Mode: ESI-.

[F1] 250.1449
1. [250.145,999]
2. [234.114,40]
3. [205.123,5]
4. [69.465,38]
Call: [M-H]- of C14H21NO3; a weak lead is 2,6-Di-tert-butyl-4-nitrophenol, CC(C)(C)c1cc([N+](=O)[O-])cc(C(C)(C)C)c1O or something close to it. Estimated probability 0.51.
Peak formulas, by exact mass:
  m/z 205.123 C13H17O2- loss of CH3NO
  m/z 234.114 C13H16NO3- loss of CH4
  m/z 250.145 C14H20NO3- precursor
Chance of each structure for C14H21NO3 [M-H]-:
  2,6-Di-tert-butyl-4-nitrophenol, CC(C)(C)c1cc([N+](=O)[O-])cc(C(C)(C)C)c1O 0.23
  2,4-di-tert-butyl-6-nitrophenol, CC(C)(C)c1cc([N+](=O)[O-])c(O)c(C(C)(C)C)c1 0.13
  2,4-ditert-butyl-5-nitrophenol, CC(C)(C)c1cc(C(C)(C)C)c([N+](=O)[O-])cc1O 0.07
  not listed 0.57

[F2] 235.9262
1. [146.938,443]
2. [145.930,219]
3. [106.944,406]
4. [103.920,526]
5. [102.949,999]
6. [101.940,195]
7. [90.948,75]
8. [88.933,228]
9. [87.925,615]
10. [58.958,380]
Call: Reads as inorganic or metal-containing ion. Estimated probability 0.80.

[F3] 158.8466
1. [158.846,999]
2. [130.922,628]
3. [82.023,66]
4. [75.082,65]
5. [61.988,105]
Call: Reads as inorganic or metal-containing ion. Estimated probability 0.65.

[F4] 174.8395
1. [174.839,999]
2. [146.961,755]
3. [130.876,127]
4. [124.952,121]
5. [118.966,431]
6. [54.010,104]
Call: Reads as inorganic or metal-containing ion. Estimated probability 0.65.

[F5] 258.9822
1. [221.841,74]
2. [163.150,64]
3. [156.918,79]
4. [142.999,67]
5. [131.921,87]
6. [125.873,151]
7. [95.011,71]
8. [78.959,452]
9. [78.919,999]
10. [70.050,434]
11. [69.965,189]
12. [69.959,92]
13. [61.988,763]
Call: Reads as inorganic or metal-containing ion. Estimated probability 0.65.

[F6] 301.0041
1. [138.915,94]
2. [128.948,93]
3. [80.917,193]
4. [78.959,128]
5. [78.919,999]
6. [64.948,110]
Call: Reads as inorganic or metal-containing ion. Estimated probability 0.65.
